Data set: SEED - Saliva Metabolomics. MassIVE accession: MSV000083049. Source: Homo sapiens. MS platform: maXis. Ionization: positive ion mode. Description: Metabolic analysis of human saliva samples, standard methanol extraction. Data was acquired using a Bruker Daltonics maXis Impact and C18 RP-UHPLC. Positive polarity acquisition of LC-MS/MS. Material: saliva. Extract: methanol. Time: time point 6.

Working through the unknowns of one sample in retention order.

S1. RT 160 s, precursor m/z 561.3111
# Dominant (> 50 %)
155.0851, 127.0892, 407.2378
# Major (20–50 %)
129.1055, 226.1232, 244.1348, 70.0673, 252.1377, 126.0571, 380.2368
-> Fragments with one fitting formula: 126.0571 C6H8NO2+, 70.0673 C4H8N+. Commonly read as 70.0673 (proline immonium), though other structures fit.

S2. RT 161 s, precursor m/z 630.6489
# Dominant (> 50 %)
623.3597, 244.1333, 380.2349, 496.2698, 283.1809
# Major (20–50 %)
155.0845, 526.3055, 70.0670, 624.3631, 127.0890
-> Fragments with one fitting formula: 70.0670 C4H8N+. Commonly read as 70.0670 (proline immonium), though other structures fit.

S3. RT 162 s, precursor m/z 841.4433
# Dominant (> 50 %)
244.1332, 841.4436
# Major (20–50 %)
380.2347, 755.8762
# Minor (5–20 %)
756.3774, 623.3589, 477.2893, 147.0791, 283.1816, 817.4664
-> Unassigned.

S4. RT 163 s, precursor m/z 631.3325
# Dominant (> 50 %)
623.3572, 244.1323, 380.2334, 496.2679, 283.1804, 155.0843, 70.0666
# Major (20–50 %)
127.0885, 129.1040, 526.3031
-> Fragments with one fitting formula: 70.0666 C4H8N+. Commonly read as 70.0666 (proline immonium), though other structures fit.

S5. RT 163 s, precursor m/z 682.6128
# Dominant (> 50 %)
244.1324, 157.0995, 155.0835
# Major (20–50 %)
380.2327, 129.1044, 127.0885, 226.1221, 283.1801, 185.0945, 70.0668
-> Fragments with one fitting formula: 129.1044 C6H13N2O+, 70.0668 C4H8N+. Commonly read as 70.0668 (proline immonium), though other structures fit.

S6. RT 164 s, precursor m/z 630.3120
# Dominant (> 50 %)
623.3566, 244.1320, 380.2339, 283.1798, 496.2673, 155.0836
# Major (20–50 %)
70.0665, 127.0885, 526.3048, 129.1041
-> Fragments with one fitting formula: 70.0665 C4H8N+. Commonly read as 70.0665 (proline immonium), though other structures fit.

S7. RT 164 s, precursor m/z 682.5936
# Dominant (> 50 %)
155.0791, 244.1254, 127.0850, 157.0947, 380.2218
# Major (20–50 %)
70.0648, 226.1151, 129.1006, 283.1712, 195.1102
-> Fragments with one fitting formula: 70.0648 C4H8N+. Commonly read as 70.0648 (proline immonium), though other structures fit.

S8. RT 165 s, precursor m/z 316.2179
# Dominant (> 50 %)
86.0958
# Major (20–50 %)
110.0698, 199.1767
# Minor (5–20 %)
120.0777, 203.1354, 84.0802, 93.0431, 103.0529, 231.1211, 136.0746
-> Fragments with one fitting formula: 86.0958 C5H12N+, 84.0802 C5H10N+. Commonly read as 86.0958 (leucine or isoleucine immonium), though other structures fit.

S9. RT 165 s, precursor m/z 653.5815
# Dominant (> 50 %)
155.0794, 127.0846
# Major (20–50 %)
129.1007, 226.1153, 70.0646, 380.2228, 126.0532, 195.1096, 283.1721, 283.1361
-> Fragments with one fitting formula: 70.0646 C4H8N+. Commonly read as 70.0646 (proline immonium), though other structures fit.

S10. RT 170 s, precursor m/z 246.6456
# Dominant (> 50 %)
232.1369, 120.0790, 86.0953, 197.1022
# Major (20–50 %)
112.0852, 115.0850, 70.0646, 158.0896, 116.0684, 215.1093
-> Unassigned.

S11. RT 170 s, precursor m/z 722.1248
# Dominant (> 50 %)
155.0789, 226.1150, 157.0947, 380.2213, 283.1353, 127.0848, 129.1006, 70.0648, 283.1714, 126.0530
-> Fragments with one fitting formula: 70.0648 C4H8N+. Commonly read as 70.0648 (proline immonium), though other structures fit.

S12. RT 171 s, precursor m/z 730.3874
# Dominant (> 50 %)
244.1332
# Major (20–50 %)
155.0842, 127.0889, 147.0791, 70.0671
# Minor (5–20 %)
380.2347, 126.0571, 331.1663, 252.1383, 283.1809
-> Fragments with one fitting formula: 127.0889 C6H11N2O+, 126.0571 C6H8NO2+, 70.0671 C4H8N+. Commonly read as 70.0671 (proline immonium), though other structures fit.

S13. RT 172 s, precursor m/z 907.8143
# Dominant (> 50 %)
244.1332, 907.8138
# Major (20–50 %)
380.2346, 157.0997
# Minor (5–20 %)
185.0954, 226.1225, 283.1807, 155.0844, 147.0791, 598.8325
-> Unknown.

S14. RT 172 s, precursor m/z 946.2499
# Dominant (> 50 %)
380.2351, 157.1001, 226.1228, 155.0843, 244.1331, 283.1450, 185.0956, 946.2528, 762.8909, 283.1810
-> No annotation.

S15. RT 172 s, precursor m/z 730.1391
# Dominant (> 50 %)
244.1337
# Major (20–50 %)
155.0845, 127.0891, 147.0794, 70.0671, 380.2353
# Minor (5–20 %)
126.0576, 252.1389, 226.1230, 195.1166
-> Fragments with one fitting formula: 70.0671 C4H8N+. Commonly read as 70.0671 (proline immonium), though other structures fit.

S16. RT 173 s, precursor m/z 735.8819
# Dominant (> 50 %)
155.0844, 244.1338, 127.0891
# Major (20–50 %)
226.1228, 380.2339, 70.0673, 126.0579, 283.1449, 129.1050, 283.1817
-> Fragments with one fitting formula: 70.0673 C4H8N+. Commonly read as 70.0673 (proline immonium), though other structures fit.

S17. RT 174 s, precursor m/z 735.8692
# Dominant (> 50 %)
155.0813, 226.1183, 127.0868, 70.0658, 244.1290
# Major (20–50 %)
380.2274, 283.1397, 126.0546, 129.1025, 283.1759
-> Fragments with one fitting formula: 70.0658 C4H8N+. Commonly read as 70.0658 (proline immonium), though other structures fit.

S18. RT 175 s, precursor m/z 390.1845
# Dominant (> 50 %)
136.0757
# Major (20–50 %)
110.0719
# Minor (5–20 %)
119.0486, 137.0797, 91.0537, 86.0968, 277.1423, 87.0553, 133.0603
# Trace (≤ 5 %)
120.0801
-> Ion formula probably C19H25N4O5+. The selected precursor is its M+1 isotope peak.

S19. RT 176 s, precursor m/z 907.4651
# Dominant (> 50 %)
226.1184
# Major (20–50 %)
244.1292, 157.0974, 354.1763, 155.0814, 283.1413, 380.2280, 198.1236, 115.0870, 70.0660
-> Fragments with one fitting formula: 115.0870 C5H11N2O+, 70.0660 C4H8N+. Commonly read as 70.0660 (proline immonium), though other structures fit.

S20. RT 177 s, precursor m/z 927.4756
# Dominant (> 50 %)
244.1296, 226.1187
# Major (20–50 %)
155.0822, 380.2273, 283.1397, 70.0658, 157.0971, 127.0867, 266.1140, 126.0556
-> Fragments with one fitting formula: 70.0658 C4H8N+. Commonly read as 70.0658 (proline immonium), though other structures fit.

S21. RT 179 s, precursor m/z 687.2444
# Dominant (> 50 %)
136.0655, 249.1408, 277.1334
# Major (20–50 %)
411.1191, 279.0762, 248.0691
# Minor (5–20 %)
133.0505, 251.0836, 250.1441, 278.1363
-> Candidate ion formulas, none certain: C26H43N2O19+ (score 0.25, explains 97%); C39H35N4O8+ (score 0.10, explains 97%).

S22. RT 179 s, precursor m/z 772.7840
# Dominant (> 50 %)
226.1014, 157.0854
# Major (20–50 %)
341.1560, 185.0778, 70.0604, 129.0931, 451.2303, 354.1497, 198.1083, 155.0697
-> Fragments with one fitting formula: 129.0931 C7H13O2+.

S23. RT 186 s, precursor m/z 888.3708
# Dominant (> 50 %)
365.1455, 202.0825
# Major (20–50 %)
478.2289, 888.3706 [precursor], 366.1485, 411.1508
# Minor (5–20 %)
136.0760 [C8H10NO+], 641.2913, 248.0879, 277.1551
-> C39H54N9O15+; most likely C39H53N9O15 as [M+H]+. No structure assigned.
Structure candidates for C39H53N9O15 [M+H]+, most likely first: CC(C)CC(NC(=O)C(Cc1ccc(O)cc1)NC(=O)C(CC(N)=O)NC(=O)C(N)CO)C(=O)NC(Cc1ccc(O)cc1)C(=O)NC(CC(=O)O)C(=O)NC(CC(N)=O)C(=O)O (in silico) 0.15; not listed 0.85

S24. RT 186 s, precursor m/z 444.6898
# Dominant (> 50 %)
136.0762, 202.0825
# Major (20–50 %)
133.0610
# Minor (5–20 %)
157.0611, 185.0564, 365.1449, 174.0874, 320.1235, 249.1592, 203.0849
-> Not annotated.

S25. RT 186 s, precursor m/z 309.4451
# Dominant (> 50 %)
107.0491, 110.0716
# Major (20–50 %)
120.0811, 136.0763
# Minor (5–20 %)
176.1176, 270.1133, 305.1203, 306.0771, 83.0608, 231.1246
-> Unknown.

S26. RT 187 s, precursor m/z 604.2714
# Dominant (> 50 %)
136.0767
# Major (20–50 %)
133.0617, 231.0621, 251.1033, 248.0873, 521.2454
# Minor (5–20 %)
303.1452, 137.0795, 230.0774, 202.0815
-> No confident match or formula.

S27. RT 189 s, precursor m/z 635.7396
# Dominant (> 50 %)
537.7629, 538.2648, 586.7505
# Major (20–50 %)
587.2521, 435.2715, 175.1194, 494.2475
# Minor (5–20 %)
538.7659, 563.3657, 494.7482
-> Losses from the precursor: H3PO4 to 537.7629.

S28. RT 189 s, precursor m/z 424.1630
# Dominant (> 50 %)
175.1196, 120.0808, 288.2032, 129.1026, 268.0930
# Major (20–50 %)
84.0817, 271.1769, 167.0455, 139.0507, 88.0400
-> Fragments with one fitting formula: 88.0400 C3H6NO2+, 84.0817 C5H10N+. Commonly read as 84.0817 (lysine or pipecolate immonium), though other structures fit.

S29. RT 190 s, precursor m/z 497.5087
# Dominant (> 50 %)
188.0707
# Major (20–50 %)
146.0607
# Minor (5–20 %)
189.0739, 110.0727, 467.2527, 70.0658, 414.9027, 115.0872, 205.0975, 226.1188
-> Fragments with one fitting formula: 115.0872 C5H11N2O+, 70.0658 C4H8N+.

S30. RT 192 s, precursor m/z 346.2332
# Dominant (> 50 %)
187.1444 [C9H19N2O2+]
# Major (20–50 %)
110.0720 [C5H8N3+], 86.0975 [C5H12N+]
# Minor (5–20 %)
142.1230 [C8H16NO+], 101.0712 [C4H9N2O+], 188.1475, 143.1188 [C7H15N2O+], 231.1243 [C11H19O5+], 120.0806 [C8H10N+], 176.1187 [C10H14N3+]
-> Tentatively Thr-Leu-Ile, CCC(C)C(NC(=O)C(CC(C)C)NC(=O)C(N)C(C)O)C(=O)O or a related isomer (C16H31N3O5, [M+H]+). Class: Polypeptides.
Structure candidates for C16H31N3O5 [M+H]+, most likely first: Thr-Ile-Leu, CCC(C)C(NC(=O)C(N)C(C)O)C(=O)NC(CC(C)C)C(=O)O 0.10; Thr-Ile-Ile, CCC(C)C(NC(=O)C(NC(=O)C(N)C(C)O)C(C)CC)C(=O)O 0.08; Thr-Leu-Ile, CCC(C)C(NC(=O)C(CC(C)C)NC(=O)C(N)C(C)O)C(=O)O 0.05; Thr-Leu-Leu, CC(C)CC(NC(=O)C(CC(C)C)NC(=O)C(N)C(C)O)C(=O)O 0.04; not listed 0.73

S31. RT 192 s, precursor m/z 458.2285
# Dominant (> 50 %)
136.0762 [C8H10NO+]
# Major (20–50 %)
249.1597 [C14H21N2O2+]
# Minor (5–20 %)
86.0969 [C5H12N+], 137.0796, 250.1642, 295.1660 [C15H23N2O4+]
# Trace (≤ 5 %)
119.0488 [C8H7O+], 165.0544 [C9H9O3+], 182.0817, 91.0542
-> C24H32N3O6+; most likely C24H31N3O6 as [M+H]+. No structure assigned. Class: Polypeptides. A better scan would help confirm this.
Structure candidates for C24H31N3O6 [M+H]+, most likely first: Tyr-Leu-Tyr, CC(C)CC(NC(=O)C(N)Cc1ccc(O)cc1)C(=O)NC(Cc1ccc(O)cc1)C(=O)O 0.41; not listed 0.59

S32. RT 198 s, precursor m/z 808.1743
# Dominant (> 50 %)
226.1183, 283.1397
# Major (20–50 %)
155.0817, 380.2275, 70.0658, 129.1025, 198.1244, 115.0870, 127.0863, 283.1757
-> Fragments with one fitting formula: 115.0870 C5H11N2O+, 70.0658 C4H8N+. Commonly read as 70.0658 (proline immonium), though other structures fit.

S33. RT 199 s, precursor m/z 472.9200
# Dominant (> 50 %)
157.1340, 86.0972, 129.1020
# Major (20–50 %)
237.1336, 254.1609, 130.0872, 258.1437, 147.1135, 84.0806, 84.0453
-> Fragments with one fitting formula: 86.0972 C5H12N+, 84.0806 C5H10N+, 84.0453 C4H6NO+. Commonly read as 86.0972 (leucine or isoleucine immonium), 84.0806 (lysine or pipecolate immonium), 84.0453 (glutamate or glutamine fragment), though other structures fit.

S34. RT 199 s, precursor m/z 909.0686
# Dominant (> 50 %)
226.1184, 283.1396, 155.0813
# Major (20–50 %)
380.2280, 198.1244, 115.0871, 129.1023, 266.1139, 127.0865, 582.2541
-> Fragments with one fitting formula: 115.0871 C5H11N2O+.
